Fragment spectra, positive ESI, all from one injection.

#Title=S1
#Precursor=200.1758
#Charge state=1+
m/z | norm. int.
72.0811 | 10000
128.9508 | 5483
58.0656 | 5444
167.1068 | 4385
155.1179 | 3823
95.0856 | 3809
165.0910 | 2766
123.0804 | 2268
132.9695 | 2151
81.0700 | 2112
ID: Best ion formula, uncertain: C10H22N3O+. It comes off at 1.2 min.
Peaks:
- 58.0656 = C3H8N+
- 72.0811 = C4H10N+
- 81.0700 = C6H9+
- 95.0856 = C7H11+
- 155.1179 = C8H15N2O+ (C2H7N lost)

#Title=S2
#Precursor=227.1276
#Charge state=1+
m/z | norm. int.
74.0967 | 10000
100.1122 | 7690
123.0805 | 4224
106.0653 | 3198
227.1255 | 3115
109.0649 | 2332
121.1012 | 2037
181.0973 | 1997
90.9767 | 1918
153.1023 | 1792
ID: The ion is C12H19O4+. A better scan would help confirm this. It comes off at 1.2 min.

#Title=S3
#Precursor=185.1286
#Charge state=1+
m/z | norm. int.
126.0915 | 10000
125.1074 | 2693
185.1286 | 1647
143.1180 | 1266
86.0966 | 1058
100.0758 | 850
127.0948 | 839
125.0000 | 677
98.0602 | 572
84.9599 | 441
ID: Likely formula C9H16N2O2 ([M+H]+, ion C9H17N2O2+). It comes off at 0.6 min.
Peaks:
- 86.0966 = C5H12N+ (C4H5NO2 lost)
- 98.0602 = C5H8NO+ (C4H9NO lost)
- 100.0758 = C5H10NO+ (C4H7NO lost)
- 125.1074 = C7H13N2+ (C2H4O2 lost)
- 126.0915 = C7H12NO+ (C2H5NO lost)
- 143.1180 = C7H15N2O+ (C2H2O lost)
- 185.1286 = C9H17N2O2+ precursor
Chance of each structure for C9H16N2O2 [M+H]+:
- N-[3-(2-oxopyrrolidin-1-yl)propyl]acetamide, CC(=O)NCCCN1CCCC1=O, p=0.39
- N-(4-acetamidobutyl)prop-2-enamide, C=CC(=O)NCCCCNC(C)=O (in silico), p=0.03
- something else, p=0.58

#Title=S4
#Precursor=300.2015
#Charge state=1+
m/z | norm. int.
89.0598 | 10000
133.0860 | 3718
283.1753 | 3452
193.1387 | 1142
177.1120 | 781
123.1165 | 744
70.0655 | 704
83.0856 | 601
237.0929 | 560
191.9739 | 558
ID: Tentatively Hexaethylene glycol, OCCOCCOCCOCCOCCOCCO (C12H26O7, [M+NH4]+). It comes off at 1.2 min.
Peaks:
- 83.0856 = C6H11+
- 89.0598 = C4H9O2+
- 123.1165 = C9H15+
- 133.0860 = C6H13O3+
- 283.1753 = C12H27O7+ (NH3 lost)
Chance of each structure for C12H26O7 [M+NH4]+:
- Hexaethylene glycol, OCCOCCOCCOCCOCCOCCO, p=0.60
- something else, p=0.40

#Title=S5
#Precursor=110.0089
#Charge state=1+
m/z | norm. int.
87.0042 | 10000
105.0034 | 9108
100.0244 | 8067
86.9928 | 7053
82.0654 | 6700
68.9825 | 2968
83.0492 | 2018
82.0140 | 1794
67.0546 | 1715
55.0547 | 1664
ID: Likely magnesium adduct ion: MgC3H4NO2+. It comes off at 0.6 min.

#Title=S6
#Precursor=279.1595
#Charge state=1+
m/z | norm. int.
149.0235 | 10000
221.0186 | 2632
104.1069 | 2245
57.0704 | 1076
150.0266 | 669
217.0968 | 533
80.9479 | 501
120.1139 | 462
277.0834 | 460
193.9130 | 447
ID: Likely formula C16H22O4 ([M+H]+, ion C16H23O4+). A better scan would help confirm this. It comes off at 0.6 min.
Peaks:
- 57.0704 = C4H9+
- 149.0235 = C8H5O3+
Chance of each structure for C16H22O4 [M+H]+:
- Dibutyl phthalate, CCCCOC(=O)c1ccccc1C(=O)OCCCC, p=0.30
- O=C1CCC2(CC1)OOC1(O2)C2CC3CC(C2)CC1C3, p=0.13
- Diisobutyl phthalate, CC(C)COC(=O)c1ccccc1C(=O)OCC(C)C, p=0.04
- something else, p=0.53

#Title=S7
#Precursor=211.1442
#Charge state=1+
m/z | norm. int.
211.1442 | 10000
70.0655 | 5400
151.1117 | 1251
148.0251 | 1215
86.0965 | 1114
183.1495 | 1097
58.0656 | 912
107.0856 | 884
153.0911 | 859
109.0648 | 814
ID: Best ion formula, uncertain: C11H19N2O2+. It comes off at 1.2 min.
Peaks:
- 58.0656 = C3H8N+
- 70.0655 = C4H8N+
- 86.0965 = C5H12N+
- 107.0856 = C8H11+
- 109.0648 = C7H9O+
- 151.1117 = C10H15O+ (CH4N2O lost)
- 153.0911 = C9H13O2+ (C2H6N2 lost)
- 183.1495 = C10H19N2O+ (CO lost)
- 211.1442 = C11H19N2O2+ precursor

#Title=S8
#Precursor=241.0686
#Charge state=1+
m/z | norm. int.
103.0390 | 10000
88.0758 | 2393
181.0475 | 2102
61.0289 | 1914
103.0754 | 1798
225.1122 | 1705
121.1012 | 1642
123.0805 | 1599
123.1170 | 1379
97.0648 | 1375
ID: Best ion formula, uncertain: C9H14NaO6+. Another ion of the same compound would help confirm this. It comes off at 1.2 min.
Peaks:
- 61.0289 = C2H5O2+
- 97.0648 = C6H9O+
- 103.0390 = C4H7O3+
- 103.0754 = C5H11O2+
- 123.0805 = C8H11O+
- 181.0475 = C7H10NaO4+ (C2H4O2 lost)

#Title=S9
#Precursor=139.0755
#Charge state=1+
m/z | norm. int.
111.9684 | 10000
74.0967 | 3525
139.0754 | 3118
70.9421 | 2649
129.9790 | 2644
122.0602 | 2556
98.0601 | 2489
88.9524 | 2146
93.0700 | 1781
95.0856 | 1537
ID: Likely formula C8H10O2 ([M+H]+, ion C8H11O2+). Much of the strong signal is not assigned to this ion. It comes off at 1.3 min.

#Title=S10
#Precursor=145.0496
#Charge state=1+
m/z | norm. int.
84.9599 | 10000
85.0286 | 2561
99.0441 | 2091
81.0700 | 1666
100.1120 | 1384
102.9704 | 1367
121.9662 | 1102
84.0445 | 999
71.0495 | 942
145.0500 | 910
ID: The ion is C6H9O4+. Much of the strong signal is not assigned to this ion. It comes off at 1.0 min.

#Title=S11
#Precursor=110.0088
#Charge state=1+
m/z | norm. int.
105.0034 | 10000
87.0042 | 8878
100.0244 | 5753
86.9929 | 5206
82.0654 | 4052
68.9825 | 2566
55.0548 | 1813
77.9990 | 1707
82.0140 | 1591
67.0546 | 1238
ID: Likely magnesium adduct ion: MgC3H4NO2+. It comes off at 1.3 min.

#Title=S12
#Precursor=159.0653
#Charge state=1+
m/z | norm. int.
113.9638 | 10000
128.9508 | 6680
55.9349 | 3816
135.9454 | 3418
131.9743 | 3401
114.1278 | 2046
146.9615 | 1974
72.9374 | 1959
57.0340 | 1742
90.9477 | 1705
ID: Best ion formula, uncertain: C7H11O4+. This spectrum alone may not be enough to confirm it. Much of the strong signal is not assigned to this ion. It comes off at 1.2 min.

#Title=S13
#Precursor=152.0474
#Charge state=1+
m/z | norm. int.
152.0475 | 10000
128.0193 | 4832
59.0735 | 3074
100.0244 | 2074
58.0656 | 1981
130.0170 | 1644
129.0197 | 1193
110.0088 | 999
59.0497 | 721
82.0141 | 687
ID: Best ion formula, uncertain: C6H11KNO+. Another ion of the same compound would help confirm this. It comes off at 0.6 min.

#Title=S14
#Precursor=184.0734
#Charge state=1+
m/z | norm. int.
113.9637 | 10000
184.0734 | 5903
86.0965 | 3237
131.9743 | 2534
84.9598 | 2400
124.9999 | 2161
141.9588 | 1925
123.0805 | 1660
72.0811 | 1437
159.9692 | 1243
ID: The ion is C5H15NO4P+. Much of the strong signal is not assigned to this ion. It comes off at 1.2 min.

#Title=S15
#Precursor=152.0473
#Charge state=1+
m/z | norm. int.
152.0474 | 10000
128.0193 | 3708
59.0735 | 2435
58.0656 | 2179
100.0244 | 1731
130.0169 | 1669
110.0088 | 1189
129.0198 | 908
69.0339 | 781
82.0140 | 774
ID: Best ion formula, uncertain: C6H11KNO+. Another ion of the same compound would help confirm this. It comes off at 1.1 min.

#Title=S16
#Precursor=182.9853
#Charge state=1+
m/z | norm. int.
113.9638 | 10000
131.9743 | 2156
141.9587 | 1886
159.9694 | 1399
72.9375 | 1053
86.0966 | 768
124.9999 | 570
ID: Reads as inorganic or metal-containing ion. It comes off at 1.3 min.

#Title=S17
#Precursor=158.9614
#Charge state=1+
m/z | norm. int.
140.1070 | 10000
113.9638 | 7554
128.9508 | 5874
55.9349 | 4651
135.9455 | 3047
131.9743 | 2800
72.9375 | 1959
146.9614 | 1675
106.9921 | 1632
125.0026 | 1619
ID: Reads as inorganic or metal-containing ion. It comes off at 0.9 min.

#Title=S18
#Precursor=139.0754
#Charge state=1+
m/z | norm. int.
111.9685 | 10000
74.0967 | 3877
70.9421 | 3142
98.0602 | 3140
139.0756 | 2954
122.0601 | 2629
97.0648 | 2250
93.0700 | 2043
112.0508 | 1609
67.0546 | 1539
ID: Likely formula C8H10O2 ([M+H]+, ion C8H11O2+). Much of the strong signal is not assigned to this ion. It comes off at 0.6 min.

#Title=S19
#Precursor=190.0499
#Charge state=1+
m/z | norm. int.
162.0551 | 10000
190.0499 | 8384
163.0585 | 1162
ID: Likely formula C10H7NO3 ([M+H]+, ion C10H8NO3+). A better scan would help confirm this. It comes off at 1.1 min.
Peaks:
- 162.0551 = C9H8NO2+ (CO lost)
- 190.0499 = C10H8NO3+ precursor
Chance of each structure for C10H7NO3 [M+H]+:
- Kynurenic acid, O=C(O)c1cc(=O)c2ccccc2[nH]1, p=0.37
- (8-hydroxyquinolin-2-yl) formate, O=COc1ccc2cccc(O)c2n1, p=0.06
- something else, p=0.57

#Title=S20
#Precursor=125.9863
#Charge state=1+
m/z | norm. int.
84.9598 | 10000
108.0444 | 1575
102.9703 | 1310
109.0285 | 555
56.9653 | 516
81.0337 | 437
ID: Likely calcium adduct ion: CaC3H4NO2+. It comes off at 0.6 min.

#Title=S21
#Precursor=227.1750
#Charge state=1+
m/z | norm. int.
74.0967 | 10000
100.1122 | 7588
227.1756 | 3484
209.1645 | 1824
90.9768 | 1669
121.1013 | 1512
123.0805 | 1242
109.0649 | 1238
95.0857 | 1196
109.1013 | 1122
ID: Likely formula C12H22N2O2 ([M+H]+, ion C12H23N2O2+). A better scan would help confirm this. It comes off at 1.2 min.
Peaks:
- 74.0967 = C4H12N+
- 95.0857 = C7H11+
- 100.1122 = C6H14N+
- 109.0649 = C7H9O+
- 109.1013 = C8H13+
- 121.1013 = C9H13+
- 123.0805 = C8H11O+
- 209.1645 = C12H21N2O+ (H2O lost)
- 227.1756 = C12H23N2O2+ precursor

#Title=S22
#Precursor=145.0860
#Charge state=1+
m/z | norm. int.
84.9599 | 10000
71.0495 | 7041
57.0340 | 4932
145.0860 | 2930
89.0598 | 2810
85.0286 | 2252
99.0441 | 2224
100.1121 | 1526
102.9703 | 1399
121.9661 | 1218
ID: Likely formula C7H12O3 ([M+H]+, ion C7H13O3+). It comes off at 1.1 min.
Peaks:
- 57.0340 = C3H5O+ (C4H8O2 lost)
- 71.0495 = C4H7O+ (C3H6O2 lost)
- 85.0286 = C4H5O2+ (C3H8O lost)
- 89.0598 = C4H9O2+ (C3H4O lost)
- 99.0441 = C5H7O2+ (C2H6O lost)
- 145.0860 = C7H13O3+ precursor

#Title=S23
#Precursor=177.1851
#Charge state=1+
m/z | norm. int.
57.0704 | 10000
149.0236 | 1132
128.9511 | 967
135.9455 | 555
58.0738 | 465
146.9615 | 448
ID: Best ion formula, uncertain: C10H25O2+. It comes off at 1.2 min.
Peaks:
- 57.0704 = C4H9+
Chance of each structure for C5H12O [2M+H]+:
- Methyl tert-butyl ether, COC(C)(C)C, p=0.30
- something else, p=0.70

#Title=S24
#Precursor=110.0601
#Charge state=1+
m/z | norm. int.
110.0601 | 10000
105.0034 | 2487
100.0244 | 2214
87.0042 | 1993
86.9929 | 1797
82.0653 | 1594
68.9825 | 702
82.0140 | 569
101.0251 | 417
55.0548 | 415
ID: The ion is C6H8NO+. A better scan would help confirm this. It comes off at 1.0 min.

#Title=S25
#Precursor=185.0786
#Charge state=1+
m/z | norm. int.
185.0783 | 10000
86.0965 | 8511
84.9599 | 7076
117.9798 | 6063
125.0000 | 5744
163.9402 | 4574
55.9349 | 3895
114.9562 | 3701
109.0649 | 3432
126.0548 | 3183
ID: Fragments with one fitting formula: 126.0548 C6H8NO2+. It comes off at 1.1 min.

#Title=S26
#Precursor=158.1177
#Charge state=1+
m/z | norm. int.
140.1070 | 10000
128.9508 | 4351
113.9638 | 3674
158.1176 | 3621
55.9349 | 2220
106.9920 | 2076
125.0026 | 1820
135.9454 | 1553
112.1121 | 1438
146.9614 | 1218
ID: The ion is C8H16NO2+. Much of the strong signal is not assigned to this ion. It comes off at 0.9 min.

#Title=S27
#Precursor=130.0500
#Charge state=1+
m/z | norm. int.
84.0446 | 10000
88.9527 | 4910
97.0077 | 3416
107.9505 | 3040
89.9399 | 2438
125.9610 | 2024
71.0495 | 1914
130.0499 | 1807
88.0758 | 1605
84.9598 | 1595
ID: The ion is C5H8NO3+. Much of the strong signal is not assigned to this ion. It comes off at 0.8 min.

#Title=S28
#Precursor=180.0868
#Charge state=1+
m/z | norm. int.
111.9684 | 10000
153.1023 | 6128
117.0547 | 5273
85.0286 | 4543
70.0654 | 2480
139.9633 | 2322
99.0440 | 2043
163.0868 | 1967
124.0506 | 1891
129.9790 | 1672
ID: The ion is C6H14NO5+. Much of the strong signal is not assigned to this ion. It comes off at 0.9 min.

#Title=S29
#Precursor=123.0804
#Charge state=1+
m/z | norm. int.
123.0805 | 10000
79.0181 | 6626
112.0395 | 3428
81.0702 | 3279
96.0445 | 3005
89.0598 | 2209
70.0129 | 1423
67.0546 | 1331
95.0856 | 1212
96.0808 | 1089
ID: Likely formula C8H10O ([M+H]+, ion C8H11O+). It comes off at 1.2 min.

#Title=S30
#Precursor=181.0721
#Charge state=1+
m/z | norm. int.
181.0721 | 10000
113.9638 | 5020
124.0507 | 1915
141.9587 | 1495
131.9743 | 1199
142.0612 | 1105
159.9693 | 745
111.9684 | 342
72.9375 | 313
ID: The ion is C7H9N4O2+. It comes off at 0.9 min.

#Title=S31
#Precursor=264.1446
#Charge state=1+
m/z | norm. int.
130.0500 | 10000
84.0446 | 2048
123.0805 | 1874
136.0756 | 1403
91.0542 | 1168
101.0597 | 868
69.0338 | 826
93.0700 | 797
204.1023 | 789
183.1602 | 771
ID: Best ion formula, uncertain: C11H22NO6+. A better scan would help confirm this. It comes off at 1.2 min.
Peaks:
- 69.0338 = C4H5O+
- 84.0446 = C4H6NO+
- 91.0542 = C7H7+
- 93.0700 = C7H9+
- 101.0597 = C5H9O2+
- 123.0805 = C8H11O+
- 130.0500 = C5H8NO3+
- 136.0756 = C8H10NO+

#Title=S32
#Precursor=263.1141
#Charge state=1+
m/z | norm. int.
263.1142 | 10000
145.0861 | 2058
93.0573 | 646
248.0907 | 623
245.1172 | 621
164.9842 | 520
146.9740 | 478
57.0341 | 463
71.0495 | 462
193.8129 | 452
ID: Fragments with one fitting formula: 145.0861 C7H13O3+, 71.0495 C4H7O+. It comes off at 1.1 min.

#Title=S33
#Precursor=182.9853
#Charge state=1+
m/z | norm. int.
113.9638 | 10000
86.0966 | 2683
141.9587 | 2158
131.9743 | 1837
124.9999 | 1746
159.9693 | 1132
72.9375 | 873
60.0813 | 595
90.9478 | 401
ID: Reads as inorganic or metal-containing ion. It comes off at 0.7 min.

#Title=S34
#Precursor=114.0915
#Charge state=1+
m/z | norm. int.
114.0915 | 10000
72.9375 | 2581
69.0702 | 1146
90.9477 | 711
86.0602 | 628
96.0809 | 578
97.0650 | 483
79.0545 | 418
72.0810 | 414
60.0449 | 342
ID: Likely formula C6H11NO ([M+H]+, ion C6H12NO+). It comes off at 1.2 min.
Peaks:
- 60.0449 = C2H6NO+ (C4H6 lost)
- 69.0702 = C5H9+ (CH3NO lost)
- 72.0810 = C4H10N+ (C2H2O lost)
- 79.0545 = C6H7+ (H2O + NH3 lost)
- 86.0602 = C4H8NO+ (C2H4 lost)
- 96.0809 = C6H10N+ (H2O lost)
- 97.0650 = C6H9O+ (NH3 lost)
- 114.0915 = C6H12NO+ precursor
Chance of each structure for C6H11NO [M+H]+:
- Caprolactam, OC1=NCCCCC1, p=0.13
- 3-iminohexan-2-one, CCCC(=N)C(C)=O, p=0.05
- something else, p=0.82

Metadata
Species: Homo sapiens
Acquired on: Q Exactive
Material: human milk
